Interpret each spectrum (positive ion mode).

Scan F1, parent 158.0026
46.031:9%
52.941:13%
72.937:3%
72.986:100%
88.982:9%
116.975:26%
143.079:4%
Reads as inorganic or metal-containing ion. Estimated probability 0.80.

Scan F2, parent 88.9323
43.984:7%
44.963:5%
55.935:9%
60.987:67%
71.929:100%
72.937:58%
Reads as inorganic or metal-containing ion. Estimated probability 0.80.

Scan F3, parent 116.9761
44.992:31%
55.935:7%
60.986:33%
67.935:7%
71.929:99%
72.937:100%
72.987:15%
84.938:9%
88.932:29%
Reads as inorganic or metal-containing ion. Estimated probability 0.80.

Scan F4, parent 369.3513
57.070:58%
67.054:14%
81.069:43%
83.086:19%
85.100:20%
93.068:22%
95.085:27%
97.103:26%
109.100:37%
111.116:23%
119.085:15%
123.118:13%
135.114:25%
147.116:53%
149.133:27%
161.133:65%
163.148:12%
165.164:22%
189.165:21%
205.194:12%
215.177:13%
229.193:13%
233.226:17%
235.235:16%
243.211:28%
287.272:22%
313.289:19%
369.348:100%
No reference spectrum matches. No confident formula. Neutral losses: C4H8 to 313.289. Small ions: 165.164 C12H21+, 163.148 C12H19+, 147.116 C11H15+, 119.085 C9H11+, 111.116 C8H15+, 109.100 C8H13+, 95.085 C7H11+, 83.086 C6H11+, 81.069 C6H9+, 67.054 C5H7+, 57.070 C4H9+.

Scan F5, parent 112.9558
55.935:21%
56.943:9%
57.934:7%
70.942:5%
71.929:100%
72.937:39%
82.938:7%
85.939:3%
Reads as inorganic or metal-containing ion. Estimated probability 0.80.

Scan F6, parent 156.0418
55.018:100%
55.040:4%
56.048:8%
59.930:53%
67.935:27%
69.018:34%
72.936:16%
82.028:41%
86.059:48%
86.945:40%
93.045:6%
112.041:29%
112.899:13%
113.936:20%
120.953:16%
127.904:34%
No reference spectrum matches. No confident formula. Small ions: 93.045 C5H5N2+, 82.028 C4H4NO+, 55.018 C3H3O+.

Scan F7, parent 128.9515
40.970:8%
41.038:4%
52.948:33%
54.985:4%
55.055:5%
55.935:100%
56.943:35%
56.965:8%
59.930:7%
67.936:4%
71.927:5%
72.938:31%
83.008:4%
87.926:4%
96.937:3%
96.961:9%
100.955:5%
Reads as inorganic or metal-containing ion. Estimated probability 0.80.

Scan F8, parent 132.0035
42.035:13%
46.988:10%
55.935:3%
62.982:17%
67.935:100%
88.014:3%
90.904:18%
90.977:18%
Reads as inorganic or metal-containing ion. Estimated probability 0.80.

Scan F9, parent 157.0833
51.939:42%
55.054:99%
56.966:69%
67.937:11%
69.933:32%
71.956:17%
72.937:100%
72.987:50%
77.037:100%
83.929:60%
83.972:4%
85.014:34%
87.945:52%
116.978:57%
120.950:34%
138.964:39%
Reads as inorganic or metal-containing ion. This scan alone may not settle the call. Estimated probability 0.78.

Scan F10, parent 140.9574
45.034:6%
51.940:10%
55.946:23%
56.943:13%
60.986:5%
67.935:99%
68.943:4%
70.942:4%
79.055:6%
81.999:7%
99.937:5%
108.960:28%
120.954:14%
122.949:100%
Reads as inorganic or metal-containing ion. Estimated probability 0.80.

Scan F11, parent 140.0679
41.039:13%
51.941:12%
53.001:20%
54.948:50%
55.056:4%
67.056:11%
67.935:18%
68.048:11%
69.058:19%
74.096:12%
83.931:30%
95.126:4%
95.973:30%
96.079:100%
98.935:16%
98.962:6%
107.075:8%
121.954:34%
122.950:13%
Best ion formula, uncertain: C5H11NNaO2+. This spectrum alone may not be enough to confirm it. Much of the strong signal is not assigned to this ion.

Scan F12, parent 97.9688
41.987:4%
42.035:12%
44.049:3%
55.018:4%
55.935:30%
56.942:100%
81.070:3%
Reads as inorganic or metal-containing ion. Estimated probability 0.80.

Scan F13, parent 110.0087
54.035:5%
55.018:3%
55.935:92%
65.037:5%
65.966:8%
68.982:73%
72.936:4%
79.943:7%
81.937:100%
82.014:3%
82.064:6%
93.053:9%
Reads as inorganic or metal-containing ion. Estimated probability 0.80.

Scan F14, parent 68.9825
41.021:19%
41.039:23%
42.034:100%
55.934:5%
Reads as inorganic or metal-containing ion. This scan alone may not settle the call. Estimated probability 0.78.

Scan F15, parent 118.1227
44.050:68% [C2H6N+ loss of C4H10O]
45.034:47% [C2H5O+ loss of C4H11N]
46.066:7% [C2H8N+ loss of C4H8O]
58.066:83% [C3H8N+ loss of C3H8O]
59.073:100%
67.935:10%
68.940:4%
70.066:4%
71.929:8%
72.081:49% [C4H10N+ loss of C2H6O]
72.937:26%
74.097:26% [C4H12N+ loss of C2H4O]
89.939:4%
90.093:5%
100.112:33% [C6H14N+ loss of H2O]
118.123:25% [precursor]
[M+H]+ of C6H15NO, probably N,N-Diethylethanolamine, CCN(CC)CCO. Likely class: Organonitrogen compounds. Estimated probability 0.79.
Chance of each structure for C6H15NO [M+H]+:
N,N-Diethylethanolamine, CCN(CC)CCO 0.79
other 0.21

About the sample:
Sample origin: Homo sapiens
Instrument: 6545 Q-TOF LC/MS
Study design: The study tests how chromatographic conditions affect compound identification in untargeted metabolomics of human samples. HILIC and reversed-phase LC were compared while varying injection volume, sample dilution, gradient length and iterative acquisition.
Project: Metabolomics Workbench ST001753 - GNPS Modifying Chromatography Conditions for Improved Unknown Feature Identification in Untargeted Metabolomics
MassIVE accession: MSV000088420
